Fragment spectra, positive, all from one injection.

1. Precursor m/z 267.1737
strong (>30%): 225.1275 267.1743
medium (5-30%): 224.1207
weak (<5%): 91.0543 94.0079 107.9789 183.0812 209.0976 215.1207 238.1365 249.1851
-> Tentative composition C19H23O+. This scan alone may not settle the call. Observed at 314 s.
Peak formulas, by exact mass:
91.0543 C7H7+
183.0812 C13H11O+
224.1207 C16H16O+•
225.1275 C16H17O+
267.1743 precursor
Possible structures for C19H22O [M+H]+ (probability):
4-benzylidene-2,6-di(propan-2-yl)cyclohexa-2,5-dien-1-one, CC(C)C1=CC(=Cc2ccccc2)C=C(C(C)C)C1=O (0.07)
CCCc1cccc2c1CC(=O)CC21CC2=CCC1C2 (0.05)
CC(C)c1ccc2c(c1)C1(CC(=O)C2)CC2=CCC1C2 (0.04)
CCCc1ccc2c(c1)C1(CC(=O)C2)CC2=CCC1C2 (0.03)
CC(C)c1ccc2c(c1)CC(=O)CC21CC2=CCC1C2 (0.03)
not listed (0.78)

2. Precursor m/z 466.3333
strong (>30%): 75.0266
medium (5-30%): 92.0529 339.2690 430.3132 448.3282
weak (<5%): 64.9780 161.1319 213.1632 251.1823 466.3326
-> [M+H]+ of C27H47NO3S; a weak lead is CSCCNC(=O)CCC(C)C1CCC2C3C(O)CC4CC(O)CCC4(C)C3CCC12C or something close to it. Likely class: Steroids and steroid derivatives. Observed at 317 s.
Peak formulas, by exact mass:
75.0266 C3H7S+
92.0529 C3H10NS+
161.1319 C12H17+
213.1632 C16H21+
339.2690 C24H35O+
430.3132 C27H44NOS+
466.3326 precursor
Possible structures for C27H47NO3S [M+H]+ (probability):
CSCCNC(=O)CCC(C)C1CCC2C3C(O)CC4CC(O)CCC4(C)C3CCC12C (0.20)
CSCCNC(=O)CCC(C)C1CCC2C3CCC4CC(O)CCC4(C)C3CC(O)C12C (0.08)
CSCCNC(=O)CCC(C)C1CCC2C3CC(O)C4CC(O)CCC4(C)C3CCC12C (in silico) (0.05)
not listed (0.67)

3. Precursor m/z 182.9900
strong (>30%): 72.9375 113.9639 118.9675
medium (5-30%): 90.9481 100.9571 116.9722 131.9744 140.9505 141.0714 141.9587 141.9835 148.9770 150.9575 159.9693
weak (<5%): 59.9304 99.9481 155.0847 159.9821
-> Likely inorganic or metal-containing ion. Observed at 318 s.

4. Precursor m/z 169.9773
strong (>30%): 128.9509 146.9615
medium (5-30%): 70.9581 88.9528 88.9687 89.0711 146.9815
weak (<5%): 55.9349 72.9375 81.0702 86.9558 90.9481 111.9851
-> Likely inorganic or metal-containing ion. Observed at 318 s.

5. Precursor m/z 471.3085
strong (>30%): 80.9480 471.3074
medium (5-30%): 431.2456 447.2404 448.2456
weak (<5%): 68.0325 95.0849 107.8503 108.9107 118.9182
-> Composition C27H44NaO5+; not identified further. This scan alone may not settle the call. Observed at 319 s.

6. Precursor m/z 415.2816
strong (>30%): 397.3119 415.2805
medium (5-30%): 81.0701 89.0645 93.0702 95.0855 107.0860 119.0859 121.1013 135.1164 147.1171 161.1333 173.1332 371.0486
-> Ion C24H40NaO4+, likely [M+Na]+ of C24H40O4; structure open. Likely class: Steroids and steroid derivatives. Observed at 320 s.
Peak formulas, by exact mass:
81.0701 C6H9+
93.0702 C7H9+
95.0855 C7H11+
107.0860 C8H11+
119.0859 C9H11+
121.1013 C9H13+
135.1164 C10H15+
147.1171 C11H15+
161.1333 C12H17+
173.1332 C13H17+
415.2805 precursor

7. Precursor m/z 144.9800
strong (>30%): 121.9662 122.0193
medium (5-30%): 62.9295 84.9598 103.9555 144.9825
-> Likely inorganic or metal-containing ion. Observed at 321 s.

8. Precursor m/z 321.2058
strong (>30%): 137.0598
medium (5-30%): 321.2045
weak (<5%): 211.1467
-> Tentative composition C19H29O4+. Observed at 322 s.
Peak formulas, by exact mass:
137.0598 C8H9O2+
321.2045 precursor
Possible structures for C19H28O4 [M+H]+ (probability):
Gingerdione, CCCCCCCC(=O)CC(=O)CCc1ccc(O)c(OC)c1 (0.42)
not listed (0.58)

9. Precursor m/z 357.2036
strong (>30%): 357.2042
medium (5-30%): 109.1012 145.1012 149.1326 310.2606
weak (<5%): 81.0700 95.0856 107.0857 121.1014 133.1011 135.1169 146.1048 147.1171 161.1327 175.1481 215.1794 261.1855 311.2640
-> Ion C20H30NaO4+, likely [M+Na]+ of C20H30O4; structure open. Observed at 324 s.
Peak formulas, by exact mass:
81.0700 C6H9+
95.0856 C7H11+
107.0857 C8H11+
109.1012 C8H13+
121.1014 C9H13+
133.1011 C10H13+
135.1169 C10H15+
145.1012 C11H13+
147.1171 C11H15+
149.1326 C11H17+
161.1327 C12H17+
175.1481 C13H19+
215.1794 C16H23+
261.1855 C17H25O2+
357.2042 precursor

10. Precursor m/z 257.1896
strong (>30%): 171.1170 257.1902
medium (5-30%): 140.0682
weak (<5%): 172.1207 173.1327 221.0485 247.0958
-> Tentative composition C18H25O+. Observed at 325 s.
Peak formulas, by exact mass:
171.1170 C13H15+
257.1902 precursor

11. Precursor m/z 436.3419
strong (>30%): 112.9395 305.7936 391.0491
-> Tentative composition C26H46NO4+. Observed at 325 s.

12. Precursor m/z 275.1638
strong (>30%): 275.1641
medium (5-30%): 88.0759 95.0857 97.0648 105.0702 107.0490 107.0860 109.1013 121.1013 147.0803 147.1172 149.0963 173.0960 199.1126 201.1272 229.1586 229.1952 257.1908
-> [M+H]+ of C17H22O3; best candidate, uncertain: Podocarpic acid, CC1(C(=O)O)CCCC2(C)c3cc(O)ccc3CCC12. Observed at 326 s.
Peak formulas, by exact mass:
95.0857 C7H11+
97.0648 C6H9O+
105.0702 C8H9+
107.0490 C7H7O+
107.0860 C8H11+
109.1013 C8H13+
121.1013 C9H13+
147.0803 C10H11O+
147.1172 C11H15+
149.0963 C10H13O+
173.0960 C12H13O+
199.1126 C14H15O+
201.1272 C14H17O+
229.1586 C16H21O+
275.1641 precursor
Possible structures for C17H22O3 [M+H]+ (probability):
Podocarpic acid, CC1(C(=O)O)CCCC2(C)c3cc(O)ccc3CCC12 (0.64)
13-Hydroxy-8,11,13-podocarpatrien-18-oic acid, CC1(C(=O)O)CCCC2(C)c3ccc(O)cc3CCC12 (0.09)
Carbestrol, CCC1=C(c2ccc(OC)cc2)CCC(C(=O)O)C1C (0.03)
CC1(C)OC(=O)CCC2(C)c3cc(O)ccc3CCC12 (0.03)
not listed (0.21)

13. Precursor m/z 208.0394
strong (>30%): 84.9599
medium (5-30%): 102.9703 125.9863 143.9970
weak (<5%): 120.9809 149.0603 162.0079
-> Reads as calcium adduct ion (CaC7H10N3O2+). Observed at 328 s.

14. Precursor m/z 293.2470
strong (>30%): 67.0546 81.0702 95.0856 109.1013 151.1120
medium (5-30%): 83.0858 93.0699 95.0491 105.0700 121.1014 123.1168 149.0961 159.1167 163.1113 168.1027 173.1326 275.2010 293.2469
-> A weak lead: FA 18:3 methyl ester, C19H32O2, [M+H]+. Observed at 329 s.
Peak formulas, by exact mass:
67.0546 C5H7+
81.0702 C6H9+
83.0858 C6H11+
93.0699 C7H9+
95.0491 C6H7O+
95.0856 C7H11+
105.0700 C8H9+
109.1013 C8H13+
121.1014 C9H13+
123.1168 C9H15+
149.0961 C10H13O+
151.1120 C10H15O+
159.1167 C12H15+
163.1113 C11H15O+
293.2469 precursor

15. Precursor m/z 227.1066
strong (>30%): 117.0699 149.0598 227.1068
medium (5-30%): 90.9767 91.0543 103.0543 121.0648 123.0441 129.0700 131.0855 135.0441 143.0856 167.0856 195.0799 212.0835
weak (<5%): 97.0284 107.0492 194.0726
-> [M+H]+ of C15H14O2; best candidate, uncertain: Pinosylvin methyl ether, COc1cc(O)cc(C=Cc2ccccc2)c1. Likely class: Stilbenes. Observed at 330 s.
Peak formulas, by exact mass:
91.0543 C7H7+
97.0284 C5H5O2+
103.0543 C8H7+
107.0492 C7H7O+
117.0699 C9H9+
121.0648 C8H9O+
123.0441 C7H7O2+
129.0700 C10H9+
131.0855 C10H11+
135.0441 C8H7O2+
143.0856 C11H11+
149.0598 C9H9O2+
167.0856 C13H11+
194.0726 C14H10O+•
195.0799 C14H11O+
212.0835 C14H12O2+•
227.1068 precursor
Possible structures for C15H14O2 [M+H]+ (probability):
Pinosylvin methyl ether, COc1cc(O)cc(C=Cc2ccccc2)c1 (0.65)
C=C1C(OC)=CC(=O)C1C=Cc1ccccc1 (0.04)
5-methoxy-2-[(E)-2-phenylethenyl]phenol, COc1ccc(C=Cc2ccccc2)c(O)c1 (0.03)
not listed (0.28)

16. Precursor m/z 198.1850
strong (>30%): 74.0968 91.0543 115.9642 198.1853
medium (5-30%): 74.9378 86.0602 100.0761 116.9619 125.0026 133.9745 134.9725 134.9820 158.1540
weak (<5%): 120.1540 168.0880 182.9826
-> Tentative composition C12H24NO+. Observed at 331 s.
Peak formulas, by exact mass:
74.0968 C4H12N+
86.0602 C4H8NO+
91.0543 C7H7+
100.0761 C5H10NO+
158.1540 C9H20NO+
198.1853 precursor

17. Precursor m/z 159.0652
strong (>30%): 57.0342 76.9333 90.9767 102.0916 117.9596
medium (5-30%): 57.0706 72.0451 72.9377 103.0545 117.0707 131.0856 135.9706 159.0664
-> Tentative composition C7H11O4+. Observed at 332 s.

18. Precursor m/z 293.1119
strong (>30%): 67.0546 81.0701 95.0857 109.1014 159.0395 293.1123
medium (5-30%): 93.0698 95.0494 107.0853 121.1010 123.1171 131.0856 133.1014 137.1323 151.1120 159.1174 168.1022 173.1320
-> Fragments with one fitting formula: 151.1120 C10H15O+, 133.1014 C10H13+, 131.0856 C10H11+, 123.1171 C9H15+, 121.1010 C9H13+, 109.1014 C8H13+, 107.0853 C8H11+, 95.0857 C7H11+, 95.0494 C6H7O+, 93.0698 C7H9+, 81.0701 C6H9+, 67.0546 C5H7+. Observed at 333 s.

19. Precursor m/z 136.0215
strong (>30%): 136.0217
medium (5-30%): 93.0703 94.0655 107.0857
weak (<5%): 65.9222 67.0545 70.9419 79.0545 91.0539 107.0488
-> Tentative composition C7H6NS+. This scan alone may not settle the call. Observed at 339 s.

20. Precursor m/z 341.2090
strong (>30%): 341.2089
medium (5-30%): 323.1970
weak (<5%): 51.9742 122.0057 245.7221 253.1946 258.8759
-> Tentative composition C20H30NaO3+. Observed at 340 s.

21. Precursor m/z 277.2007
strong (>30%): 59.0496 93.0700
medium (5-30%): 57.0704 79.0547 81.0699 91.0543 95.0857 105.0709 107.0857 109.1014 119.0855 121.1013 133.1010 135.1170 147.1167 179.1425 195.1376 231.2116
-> Tentative composition C14H29O5+. Observed at 340 s.
Peak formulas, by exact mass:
57.0704 C4H9+
59.0496 C3H7O+
79.0547 C6H7+
81.0699 C6H9+
91.0543 C7H7+
93.0700 C7H9+
95.0857 C7H11+
105.0709 C8H9+
107.0857 C8H11+
109.1014 C8H13+
119.0855 C9H11+
121.1013 C9H13+
133.1010 C10H13+
135.1170 C10H15+
147.1167 C11H15+
179.1425 C12H19O+
195.1376 C12H19O2+

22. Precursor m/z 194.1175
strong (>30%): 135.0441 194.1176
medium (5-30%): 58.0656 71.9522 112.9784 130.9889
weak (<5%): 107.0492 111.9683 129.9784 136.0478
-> Ion C11H16NO2+, likely [M]+ of C11H16NO2; structure open. Observed at 342 s.
Peak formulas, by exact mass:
58.0656 C3H8N+
107.0492 C7H7O+
135.0441 C8H7O2+
194.1176 precursor
Possible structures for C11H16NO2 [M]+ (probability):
(4-carboxyphenyl)methyl-trimethylazanium, C[N+](C)(C)Cc1ccc(C(=O)O)cc1 (0.48)
(3-carboxyphenyl)methyl-trimethylazanium, C[N+](C)(C)Cc1cccc(C(=O)O)c1 (0.03)
not listed (0.49)

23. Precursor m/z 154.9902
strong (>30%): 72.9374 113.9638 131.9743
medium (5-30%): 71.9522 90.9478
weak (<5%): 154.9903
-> Likely inorganic or metal-containing ion. Observed at 343 s.

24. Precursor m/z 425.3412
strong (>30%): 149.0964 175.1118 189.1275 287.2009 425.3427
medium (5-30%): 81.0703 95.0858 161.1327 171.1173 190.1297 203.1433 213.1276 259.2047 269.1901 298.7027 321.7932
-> [M+H]+ of C29H44O2; best candidate, uncertain: alpha-Tocotrienol, CC(C)=CCCC(C)=CCCC(C)=CCCC1(C)CCc2c(C)c(O)c(C)c(C)c2O1. Likely class: Prenol lipids. Observed at 344 s.
Peak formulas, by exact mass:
81.0703 C6H9+
95.0858 C7H11+
149.0964 C10H13O+
161.1327 C12H17+
171.1173 C13H15+
175.1118 C12H15O+
189.1275 C13H17O+
203.1433 C14H19O+
213.1276 C15H17O+
269.1901 C19H25O+
287.2009 C19H27O2+
425.3427 precursor
Possible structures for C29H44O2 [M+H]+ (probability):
alpha-Tocotrienol, CC(C)=CCCC(C)=CCCC(C)=CCCC1(C)CCc2c(C)c(O)c(C)c(C)c2O1 (0.61)
not listed (0.39)

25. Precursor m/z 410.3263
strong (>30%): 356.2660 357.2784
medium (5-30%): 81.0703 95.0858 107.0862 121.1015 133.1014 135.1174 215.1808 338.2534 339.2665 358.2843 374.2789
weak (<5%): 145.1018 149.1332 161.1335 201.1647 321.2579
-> [M+NH4]+ of C24H40O4; probably Deoxycholic acid, CC(CCC(=O)O)C1CCC2C3CCC4CC(O)CCC4(C)C3CC(O)C12C or a near isomer. Likely class: Steroids and steroid derivatives. Observed at 346 s.
Peak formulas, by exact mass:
81.0703 C6H9+
95.0858 C7H11+
107.0862 C8H11+
121.1015 C9H13+
133.1014 C10H13+
135.1174 C10H15+
145.1018 C11H13+
149.1332 C11H17+
161.1335 C12H17+
201.1647 C15H21+
321.2579 C24H33+
357.2784 C24H37O2+
Possible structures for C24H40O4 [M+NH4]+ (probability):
Deoxycholic acid, CC(CCC(=O)O)C1CCC2C3CCC4CC(O)CCC4(C)C3CC(O)C12C (0.34)
Hyodeoxycholic acid, CC(CCC(=O)O)C1CCC2C3CC(O)C4CC(O)CCC4(C)C3CCC12C (0.08)
ChenoDeoxyCholic acid, CC(CCC(=O)O)C1CCC2C3C(O)CC4CC(O)CCC4(C)C3CCC12C (0.08)
CC(CCC(=O)O)C1CCC2C3CCC4CC(O)CCC4(C)C3C(O)CC12C (0.04)
11beta,12beta-Dihydroxy-5beta-cholan-24-oic Acid, CC(CCC(=O)O)C1CCC2C3CCC4CCCCC4(C)C3C(O)C(O)C12C (0.04)
not listed (0.42)

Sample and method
Species: Rattus norvegicus
MS platform: Q Exactive
Preparation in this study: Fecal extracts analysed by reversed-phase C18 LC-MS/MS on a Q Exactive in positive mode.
Treatment: prebiotic diet
Material: feces
Setting: chronic disruption of rhythms
Study: ONR Primary - Rat - fecal
Tags: ONR, Stool, metabolomics, sleep, GNPS
